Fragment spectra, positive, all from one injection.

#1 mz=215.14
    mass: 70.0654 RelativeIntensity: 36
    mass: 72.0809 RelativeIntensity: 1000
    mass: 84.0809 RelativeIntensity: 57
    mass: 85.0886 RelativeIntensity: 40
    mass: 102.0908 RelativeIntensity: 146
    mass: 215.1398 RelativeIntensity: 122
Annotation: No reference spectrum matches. No formula scored well. Low-mass fragments fit 84.0809 C5H10N+, 72.0809 C4H10N+. It comes off at 541 s.

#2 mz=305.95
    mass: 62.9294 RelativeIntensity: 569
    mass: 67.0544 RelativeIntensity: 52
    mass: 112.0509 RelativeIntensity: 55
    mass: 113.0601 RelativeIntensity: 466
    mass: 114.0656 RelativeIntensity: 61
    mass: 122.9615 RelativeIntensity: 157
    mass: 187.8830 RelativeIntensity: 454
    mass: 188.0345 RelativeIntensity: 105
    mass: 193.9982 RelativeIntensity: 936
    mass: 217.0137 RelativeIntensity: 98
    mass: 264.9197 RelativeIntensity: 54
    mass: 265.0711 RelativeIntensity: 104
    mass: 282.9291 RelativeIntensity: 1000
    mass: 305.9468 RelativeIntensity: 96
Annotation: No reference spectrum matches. No formula scored well. Low-mass fragments fit 67.0544 C5H7+. It comes off at 534 s.

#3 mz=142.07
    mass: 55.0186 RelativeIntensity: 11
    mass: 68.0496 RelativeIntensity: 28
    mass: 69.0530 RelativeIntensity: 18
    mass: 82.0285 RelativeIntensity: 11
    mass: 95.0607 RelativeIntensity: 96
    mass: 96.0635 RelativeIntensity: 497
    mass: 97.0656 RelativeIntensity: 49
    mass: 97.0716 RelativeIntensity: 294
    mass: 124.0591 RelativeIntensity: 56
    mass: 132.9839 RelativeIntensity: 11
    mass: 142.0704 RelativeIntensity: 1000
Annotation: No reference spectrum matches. No formula scored well. Low-mass fragments fit 68.0496 C4H6N+. It comes off at 538 s.

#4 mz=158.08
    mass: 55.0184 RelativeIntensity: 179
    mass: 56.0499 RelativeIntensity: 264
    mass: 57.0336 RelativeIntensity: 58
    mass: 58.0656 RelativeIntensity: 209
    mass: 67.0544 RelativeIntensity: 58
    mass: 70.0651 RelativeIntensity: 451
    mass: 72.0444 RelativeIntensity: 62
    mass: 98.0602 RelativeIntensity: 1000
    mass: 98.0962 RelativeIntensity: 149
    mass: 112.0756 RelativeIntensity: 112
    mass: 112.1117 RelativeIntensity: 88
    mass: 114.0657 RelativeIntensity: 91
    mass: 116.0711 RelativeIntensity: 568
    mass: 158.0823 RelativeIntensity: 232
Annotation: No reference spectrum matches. No formula scored well. Low-mass fragments fit 112.0756 C6H10NO+, 98.0962 C6H12N+, 98.0602 C5H8NO+, 72.0444 C3H6NO+, 70.0651 C4H8N+, 67.0544 C5H7+, 57.0336 C3H5O+, 56.0499 C3H6N+. Possible markers: 70.0651 (proline immonium). It comes off at 546 s.

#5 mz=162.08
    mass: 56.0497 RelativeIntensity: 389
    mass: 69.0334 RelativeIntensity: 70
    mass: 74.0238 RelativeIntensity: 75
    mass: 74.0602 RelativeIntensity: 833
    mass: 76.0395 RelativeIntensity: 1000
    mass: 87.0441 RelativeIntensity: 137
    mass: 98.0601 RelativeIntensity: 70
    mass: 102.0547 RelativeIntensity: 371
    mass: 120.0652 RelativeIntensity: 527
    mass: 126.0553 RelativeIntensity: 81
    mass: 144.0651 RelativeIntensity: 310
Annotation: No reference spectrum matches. No formula scored well. Low-mass fragments fit 56.0497 C3H6N+. It comes off at 545 s.

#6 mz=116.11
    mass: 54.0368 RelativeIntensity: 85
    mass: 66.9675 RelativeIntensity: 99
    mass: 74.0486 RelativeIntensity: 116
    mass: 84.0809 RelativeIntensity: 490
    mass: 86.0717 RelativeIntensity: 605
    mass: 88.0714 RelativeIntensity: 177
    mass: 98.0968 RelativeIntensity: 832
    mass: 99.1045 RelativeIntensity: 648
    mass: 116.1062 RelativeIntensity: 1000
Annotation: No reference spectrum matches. No formula scored well. It comes off at 533 s.

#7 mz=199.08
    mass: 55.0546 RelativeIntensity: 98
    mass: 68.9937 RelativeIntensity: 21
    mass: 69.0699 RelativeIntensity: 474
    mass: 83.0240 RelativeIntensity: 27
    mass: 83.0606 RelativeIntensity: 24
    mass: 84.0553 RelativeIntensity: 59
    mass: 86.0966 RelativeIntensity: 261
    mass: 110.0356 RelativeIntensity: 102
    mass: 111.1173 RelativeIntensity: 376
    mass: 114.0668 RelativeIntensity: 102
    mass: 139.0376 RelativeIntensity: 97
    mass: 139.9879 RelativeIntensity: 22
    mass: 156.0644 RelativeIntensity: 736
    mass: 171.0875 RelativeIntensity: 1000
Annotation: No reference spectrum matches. No formula scored well. Low-mass fragments fit 111.1173 C8H15+, 84.0553 C3H6N3+, 69.0699 C5H9+, 55.0546 C4H7+. It comes off at 535 s.

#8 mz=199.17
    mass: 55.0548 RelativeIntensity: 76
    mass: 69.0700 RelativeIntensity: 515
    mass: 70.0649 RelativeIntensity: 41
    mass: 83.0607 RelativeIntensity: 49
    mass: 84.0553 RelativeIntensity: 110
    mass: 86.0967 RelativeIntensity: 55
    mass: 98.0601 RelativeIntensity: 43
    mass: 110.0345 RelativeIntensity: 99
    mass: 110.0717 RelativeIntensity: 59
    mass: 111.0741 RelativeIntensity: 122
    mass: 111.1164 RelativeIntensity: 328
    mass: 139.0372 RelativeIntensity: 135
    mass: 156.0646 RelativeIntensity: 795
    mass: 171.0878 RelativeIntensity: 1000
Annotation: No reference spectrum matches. No formula scored well. Low-mass fragments fit 111.1164 C8H15+, 69.0700 C5H9+. It comes off at 547 s.

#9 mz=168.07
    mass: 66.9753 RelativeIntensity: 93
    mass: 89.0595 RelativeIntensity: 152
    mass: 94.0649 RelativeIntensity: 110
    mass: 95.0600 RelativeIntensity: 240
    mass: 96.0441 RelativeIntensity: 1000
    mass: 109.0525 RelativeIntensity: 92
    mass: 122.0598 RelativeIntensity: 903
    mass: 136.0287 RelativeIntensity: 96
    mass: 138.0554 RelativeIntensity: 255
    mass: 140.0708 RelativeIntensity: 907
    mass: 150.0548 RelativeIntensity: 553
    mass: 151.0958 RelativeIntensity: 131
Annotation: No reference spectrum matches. No formula scored well. Low-mass fragments fit 95.0600 C5H7N2+, 94.0649 C6H8N+, 89.0595 C4H9O2+. Possible markers: 89.0595 (polyethylene glycol unit). It comes off at 535 s.

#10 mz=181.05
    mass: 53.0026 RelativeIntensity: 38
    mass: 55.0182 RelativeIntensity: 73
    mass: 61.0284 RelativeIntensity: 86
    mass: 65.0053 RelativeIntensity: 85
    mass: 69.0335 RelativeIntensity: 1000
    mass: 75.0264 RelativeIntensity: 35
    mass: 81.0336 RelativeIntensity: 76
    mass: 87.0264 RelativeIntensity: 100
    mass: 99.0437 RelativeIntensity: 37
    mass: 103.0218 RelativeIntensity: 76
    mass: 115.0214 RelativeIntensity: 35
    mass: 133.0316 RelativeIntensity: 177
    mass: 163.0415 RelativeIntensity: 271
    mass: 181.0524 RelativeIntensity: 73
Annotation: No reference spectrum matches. No formula scored well. Low-mass fragments fit 81.0336 C5H5O+, 69.0335 C4H5O+, 61.0284 C2H5O2+, 55.0182 C3H3O+. It comes off at 542 s.

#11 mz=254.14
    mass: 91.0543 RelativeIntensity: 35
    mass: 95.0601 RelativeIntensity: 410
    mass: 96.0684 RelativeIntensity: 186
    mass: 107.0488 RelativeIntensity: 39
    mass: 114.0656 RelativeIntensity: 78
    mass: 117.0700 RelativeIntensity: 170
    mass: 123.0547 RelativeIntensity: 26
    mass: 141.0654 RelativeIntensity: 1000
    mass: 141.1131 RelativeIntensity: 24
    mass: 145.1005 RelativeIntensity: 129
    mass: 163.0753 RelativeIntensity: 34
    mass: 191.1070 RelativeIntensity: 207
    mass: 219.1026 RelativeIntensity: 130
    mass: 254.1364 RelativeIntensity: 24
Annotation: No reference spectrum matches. No formula scored well. Low-mass fragments fit 117.0700 C9H9+, 95.0601 C5H7N2+. It comes off at 533 s.

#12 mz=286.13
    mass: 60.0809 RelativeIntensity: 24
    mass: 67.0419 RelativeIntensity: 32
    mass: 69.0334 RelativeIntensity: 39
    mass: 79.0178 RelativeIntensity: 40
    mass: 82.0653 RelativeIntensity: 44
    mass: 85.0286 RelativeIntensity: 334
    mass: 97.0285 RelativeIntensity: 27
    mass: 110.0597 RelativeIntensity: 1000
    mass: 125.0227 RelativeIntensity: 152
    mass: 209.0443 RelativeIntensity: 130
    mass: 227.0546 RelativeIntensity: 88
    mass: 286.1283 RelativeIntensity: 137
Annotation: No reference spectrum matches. No formula scored well. Low-mass fragments fit 110.0597 C6H8NO+, 85.0286 C4H5O2+. Possible markers: 85.0286 (the acylcarnitine marker). It comes off at 544 s.

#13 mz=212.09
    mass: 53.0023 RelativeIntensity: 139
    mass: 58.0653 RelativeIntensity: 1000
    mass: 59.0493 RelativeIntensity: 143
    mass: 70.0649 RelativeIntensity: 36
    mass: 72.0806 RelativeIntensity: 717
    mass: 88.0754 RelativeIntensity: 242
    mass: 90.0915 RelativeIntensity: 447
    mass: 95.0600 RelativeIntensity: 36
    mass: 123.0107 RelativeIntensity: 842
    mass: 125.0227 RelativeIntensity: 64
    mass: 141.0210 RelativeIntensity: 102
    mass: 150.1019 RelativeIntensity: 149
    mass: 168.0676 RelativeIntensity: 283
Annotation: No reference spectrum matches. No formula scored well. Low-mass fragments fit 90.0915 C4H12NO+, 88.0754 C4H10NO+, 72.0806 C4H10N+, 59.0493 C3H7O+, 58.0653 C3H8N+. It comes off at 538 s.

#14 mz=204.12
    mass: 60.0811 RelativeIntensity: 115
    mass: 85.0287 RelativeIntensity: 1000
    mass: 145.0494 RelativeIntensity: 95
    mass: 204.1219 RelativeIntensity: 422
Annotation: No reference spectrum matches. No formula scored well. Low-mass fragments fit 60.0811 C3H10N+. It comes off at 543 s.

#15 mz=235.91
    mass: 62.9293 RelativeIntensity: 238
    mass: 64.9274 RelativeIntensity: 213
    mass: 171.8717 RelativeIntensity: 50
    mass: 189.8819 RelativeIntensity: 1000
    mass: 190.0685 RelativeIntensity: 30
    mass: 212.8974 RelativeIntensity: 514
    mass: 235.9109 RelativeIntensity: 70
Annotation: Reads as inorganic or metal-containing ion. Confidence 0.80. It comes off at 542 s.

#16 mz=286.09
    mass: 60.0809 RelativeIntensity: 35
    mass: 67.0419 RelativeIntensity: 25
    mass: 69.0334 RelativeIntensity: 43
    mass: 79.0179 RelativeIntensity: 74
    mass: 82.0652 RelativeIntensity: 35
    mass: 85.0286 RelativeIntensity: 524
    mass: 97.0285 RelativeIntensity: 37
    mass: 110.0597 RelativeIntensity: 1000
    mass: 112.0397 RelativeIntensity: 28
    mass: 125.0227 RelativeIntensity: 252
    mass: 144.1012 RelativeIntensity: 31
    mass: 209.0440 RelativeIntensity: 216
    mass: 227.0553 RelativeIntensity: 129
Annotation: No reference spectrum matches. No formula scored well. Low-mass fragments fit 110.0597 C6H8NO+, 85.0286 C4H5O2+, 79.0179 C5H3O+. Possible markers: 85.0286 (the acylcarnitine marker). It comes off at 545 s.

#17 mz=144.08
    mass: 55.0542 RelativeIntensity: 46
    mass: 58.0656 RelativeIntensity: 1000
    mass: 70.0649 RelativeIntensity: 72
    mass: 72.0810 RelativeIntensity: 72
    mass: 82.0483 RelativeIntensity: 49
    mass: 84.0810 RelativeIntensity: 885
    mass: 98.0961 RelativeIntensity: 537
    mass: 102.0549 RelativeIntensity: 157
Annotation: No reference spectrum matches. No formula scored well. Low-mass fragments fit 70.0649 C4H8N+. It comes off at 546 s.

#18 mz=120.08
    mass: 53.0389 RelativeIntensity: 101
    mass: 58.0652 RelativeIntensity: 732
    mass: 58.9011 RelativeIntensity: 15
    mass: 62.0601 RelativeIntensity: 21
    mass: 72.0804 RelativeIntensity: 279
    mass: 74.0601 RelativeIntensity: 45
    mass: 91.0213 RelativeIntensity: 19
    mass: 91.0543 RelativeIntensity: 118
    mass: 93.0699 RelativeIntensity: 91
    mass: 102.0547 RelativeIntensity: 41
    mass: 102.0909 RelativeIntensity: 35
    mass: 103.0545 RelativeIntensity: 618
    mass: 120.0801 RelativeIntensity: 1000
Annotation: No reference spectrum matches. No formula scored well. Low-mass fragments fit 103.0545 C8H7+, 93.0699 C7H9+, 91.0543 C7H7+, 58.0652 C3H8N+, 53.0389 C4H5+. Possible markers: 91.0543 (benzyl or tropylium). It comes off at 548 s.

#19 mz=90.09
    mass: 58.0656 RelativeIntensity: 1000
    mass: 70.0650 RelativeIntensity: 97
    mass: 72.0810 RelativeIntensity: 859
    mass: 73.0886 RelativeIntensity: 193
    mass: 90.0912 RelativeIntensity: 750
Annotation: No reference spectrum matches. No formula scored well. Low-mass fragments fit 72.0810 C4H10N+, 58.0656 C3H8N+. It comes off at 548 s.

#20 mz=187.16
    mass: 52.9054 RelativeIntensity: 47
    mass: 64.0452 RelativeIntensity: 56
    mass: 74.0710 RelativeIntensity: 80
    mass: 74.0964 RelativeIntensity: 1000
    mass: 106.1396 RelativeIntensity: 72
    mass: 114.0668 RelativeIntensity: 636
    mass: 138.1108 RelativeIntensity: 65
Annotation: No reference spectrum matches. No formula scored well. It comes off at 535 s.

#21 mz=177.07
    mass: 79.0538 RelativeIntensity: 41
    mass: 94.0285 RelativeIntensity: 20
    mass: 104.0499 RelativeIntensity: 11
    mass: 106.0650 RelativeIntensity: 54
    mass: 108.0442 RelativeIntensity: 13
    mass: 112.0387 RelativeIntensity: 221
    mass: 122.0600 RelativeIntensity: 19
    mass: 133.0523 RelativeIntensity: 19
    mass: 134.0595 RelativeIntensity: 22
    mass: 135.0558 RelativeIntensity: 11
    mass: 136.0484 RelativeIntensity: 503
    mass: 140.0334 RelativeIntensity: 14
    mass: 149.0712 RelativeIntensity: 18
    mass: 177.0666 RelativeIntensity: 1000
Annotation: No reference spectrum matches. No formula scored well. It comes off at 533 s.

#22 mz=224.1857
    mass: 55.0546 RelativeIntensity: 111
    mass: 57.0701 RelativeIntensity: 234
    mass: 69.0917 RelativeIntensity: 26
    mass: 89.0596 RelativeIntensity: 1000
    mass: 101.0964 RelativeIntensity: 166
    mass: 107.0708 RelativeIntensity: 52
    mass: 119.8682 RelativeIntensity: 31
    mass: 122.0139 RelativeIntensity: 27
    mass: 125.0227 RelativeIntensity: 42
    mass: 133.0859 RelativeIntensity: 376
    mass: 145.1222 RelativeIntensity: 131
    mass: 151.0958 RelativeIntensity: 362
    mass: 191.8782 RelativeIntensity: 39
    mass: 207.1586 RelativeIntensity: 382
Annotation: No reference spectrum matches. No formula scored well. It comes off at 542 s.

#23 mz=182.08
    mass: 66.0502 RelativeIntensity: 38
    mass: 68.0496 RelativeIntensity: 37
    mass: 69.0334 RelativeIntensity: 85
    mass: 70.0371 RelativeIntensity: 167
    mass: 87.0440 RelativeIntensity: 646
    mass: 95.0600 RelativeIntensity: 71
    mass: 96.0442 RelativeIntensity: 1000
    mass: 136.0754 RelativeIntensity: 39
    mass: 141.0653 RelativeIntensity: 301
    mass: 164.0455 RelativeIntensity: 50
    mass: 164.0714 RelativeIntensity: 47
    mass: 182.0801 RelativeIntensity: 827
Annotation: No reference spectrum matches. No formula scored well. Low-mass fragments fit 96.0442 C5H6NO+, 87.0440 C4H7O2+, 69.0334 C4H5O+. It comes off at 544 s.

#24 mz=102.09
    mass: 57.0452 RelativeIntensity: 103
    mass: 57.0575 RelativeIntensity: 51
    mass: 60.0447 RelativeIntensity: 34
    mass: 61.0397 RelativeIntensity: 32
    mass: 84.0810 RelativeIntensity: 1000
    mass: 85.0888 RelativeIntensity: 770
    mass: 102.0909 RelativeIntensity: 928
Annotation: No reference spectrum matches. No formula scored well. Low-mass fragments fit 84.0810 C5H10N+, 57.0452 C2H5N2+. Possible markers: 84.0810 (lysine or pipecolate immonium). It comes off at 546 s.

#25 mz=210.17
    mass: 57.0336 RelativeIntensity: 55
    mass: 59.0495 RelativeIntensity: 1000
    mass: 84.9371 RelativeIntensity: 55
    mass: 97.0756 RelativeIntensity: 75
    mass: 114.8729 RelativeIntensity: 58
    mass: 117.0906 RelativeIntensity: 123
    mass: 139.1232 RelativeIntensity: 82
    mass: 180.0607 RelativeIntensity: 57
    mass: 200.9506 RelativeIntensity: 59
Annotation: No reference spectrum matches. No formula scored well. Low-mass fragments fit 139.1232 C8H15N2+, 97.0756 C5H9N2+. It comes off at 536 s.

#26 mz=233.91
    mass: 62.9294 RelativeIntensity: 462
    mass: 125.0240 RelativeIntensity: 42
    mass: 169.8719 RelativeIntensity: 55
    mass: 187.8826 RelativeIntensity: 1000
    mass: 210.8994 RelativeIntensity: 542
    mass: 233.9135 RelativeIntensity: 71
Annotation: Reads as inorganic or metal-containing ion. Confidence 0.80. It comes off at 542 s.

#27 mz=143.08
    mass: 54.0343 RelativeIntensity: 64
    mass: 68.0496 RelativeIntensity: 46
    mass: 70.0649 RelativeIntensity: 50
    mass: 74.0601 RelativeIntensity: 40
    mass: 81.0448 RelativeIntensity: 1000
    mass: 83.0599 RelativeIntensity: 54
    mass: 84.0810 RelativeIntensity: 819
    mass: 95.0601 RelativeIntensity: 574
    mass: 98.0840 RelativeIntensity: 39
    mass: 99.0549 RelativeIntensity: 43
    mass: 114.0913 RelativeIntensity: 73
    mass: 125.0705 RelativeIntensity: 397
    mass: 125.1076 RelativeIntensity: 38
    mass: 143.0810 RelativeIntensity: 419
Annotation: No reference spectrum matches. No formula scored well. Low-mass fragments fit 125.0705 C6H9N2O+, 95.0601 C5H7N2+, 84.0810 C5H10N+, 83.0599 C4H7N2+, 81.0448 C4H5N2+. Possible markers: 84.0810 (lysine or pipecolate immonium). It comes off at 538 s.

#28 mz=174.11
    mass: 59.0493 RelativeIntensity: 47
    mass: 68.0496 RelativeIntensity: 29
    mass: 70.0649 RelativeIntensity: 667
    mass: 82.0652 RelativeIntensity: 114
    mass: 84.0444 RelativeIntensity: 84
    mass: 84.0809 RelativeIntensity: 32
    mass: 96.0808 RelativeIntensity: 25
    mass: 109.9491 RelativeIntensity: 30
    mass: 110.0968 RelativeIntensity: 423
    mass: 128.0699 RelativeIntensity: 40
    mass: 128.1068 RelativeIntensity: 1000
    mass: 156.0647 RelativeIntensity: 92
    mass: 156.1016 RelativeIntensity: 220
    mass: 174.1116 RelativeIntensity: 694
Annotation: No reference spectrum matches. No formula scored well. It comes off at 544 s.

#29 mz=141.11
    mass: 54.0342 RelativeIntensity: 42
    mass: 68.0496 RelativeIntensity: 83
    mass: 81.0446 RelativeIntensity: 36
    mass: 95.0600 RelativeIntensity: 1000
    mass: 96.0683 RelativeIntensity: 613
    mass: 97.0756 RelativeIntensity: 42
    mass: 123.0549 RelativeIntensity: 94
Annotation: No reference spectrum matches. No formula scored well. It comes off at 538 s.

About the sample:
Organism or sample type: Homo sapiens
Instrument: Q Exactive
Study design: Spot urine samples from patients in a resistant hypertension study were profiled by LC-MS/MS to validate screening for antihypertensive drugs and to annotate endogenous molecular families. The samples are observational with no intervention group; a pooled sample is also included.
Run details: clinical group: resistant hypertension patients; material: urine; extract: chloroform/methanol/water (1:3:1); smoking: Smoker; method: pHILIC, Q Exactive, positive mode MS/MS
Dataset: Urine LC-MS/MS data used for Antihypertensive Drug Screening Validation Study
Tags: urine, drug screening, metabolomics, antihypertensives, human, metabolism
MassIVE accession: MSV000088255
